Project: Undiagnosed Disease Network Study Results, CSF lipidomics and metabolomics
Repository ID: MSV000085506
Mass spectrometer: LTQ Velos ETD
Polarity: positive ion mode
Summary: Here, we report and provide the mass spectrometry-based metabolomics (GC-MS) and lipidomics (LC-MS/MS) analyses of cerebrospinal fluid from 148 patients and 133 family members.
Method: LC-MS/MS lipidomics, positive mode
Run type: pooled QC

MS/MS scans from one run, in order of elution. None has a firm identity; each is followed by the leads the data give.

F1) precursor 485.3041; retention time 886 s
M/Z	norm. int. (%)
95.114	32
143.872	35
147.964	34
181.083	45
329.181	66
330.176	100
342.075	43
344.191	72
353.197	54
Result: Ion formula probably C28H46KO4+. This ion alone may not settle the call.

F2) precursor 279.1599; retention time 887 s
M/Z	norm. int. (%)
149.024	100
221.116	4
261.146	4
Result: Ion C16H23O4+, likely [M+H]+ of C16H22O4; structure open. Likely class: Benzene and substituted derivatives. Estimated probability 0.89.
Chance of each structure for C16H22O4 [M+H]+: Dibutyl phthalate, CCCCOC(=O)c1ccccc1C(=O)OCCCC 26%; Diisobutyl phthalate, CC(C)COC(=O)c1ccccc1C(=O)OCC(C)C 6%; Octyl hydrogen phthalate, CCCCCCCCOC(=O)c1ccccc1C(=O)O 5%; none of these 63%
Peak assignments: 149.024: C8H5O3+

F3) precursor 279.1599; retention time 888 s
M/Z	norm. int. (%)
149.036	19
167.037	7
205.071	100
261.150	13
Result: Ion formula C16H23O4+; adduct and structure open. This scan alone may not settle the call. Much of the strong signal is not assigned to this ion.

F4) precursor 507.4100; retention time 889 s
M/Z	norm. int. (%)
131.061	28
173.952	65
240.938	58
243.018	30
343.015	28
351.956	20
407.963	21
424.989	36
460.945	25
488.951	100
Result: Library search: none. Formula: undetermined. Fragments with one fitting formula: 131.061 C8H7N2+.

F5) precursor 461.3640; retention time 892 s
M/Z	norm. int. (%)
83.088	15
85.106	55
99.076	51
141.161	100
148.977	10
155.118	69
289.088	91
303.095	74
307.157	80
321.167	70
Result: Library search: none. Formula: undetermined. Fragments with one fitting formula: 155.118 C8H15N2O+.

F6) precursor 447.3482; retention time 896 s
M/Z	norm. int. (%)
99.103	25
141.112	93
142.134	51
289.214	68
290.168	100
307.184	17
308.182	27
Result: Ion formula probably C28H47O4+. This scan alone may not settle the call. Much of the strong signal is not assigned to this ion.

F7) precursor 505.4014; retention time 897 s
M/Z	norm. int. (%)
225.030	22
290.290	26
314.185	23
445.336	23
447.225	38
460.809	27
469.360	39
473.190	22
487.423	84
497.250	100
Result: Ion formula probably C30H53N2O4+. This scan alone may not settle the call. Much of the strong signal is not assigned to this ion.

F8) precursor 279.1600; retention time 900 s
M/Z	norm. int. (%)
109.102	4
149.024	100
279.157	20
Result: Ion C16H23O4+, likely [M+H]+ of C16H22O4; structure open. Likely class: Benzene and substituted derivatives. Estimated probability 0.95.
Chance of each structure for C16H22O4 [M+H]+: Dibutyl phthalate, CCCCOC(=O)c1ccccc1C(=O)OCCCC 30%; Diisobutyl phthalate, CC(C)COC(=O)c1ccccc1C(=O)OCC(C)C 7%; MEHP, CCCCC(CC)COC(=O)c1ccccc1C(=O)O 5%; none of these 58%
Peak assignments: 109.102: C8H13+; 149.024: C8H5O3+; 279.157: C16H23O4+ (precursor)
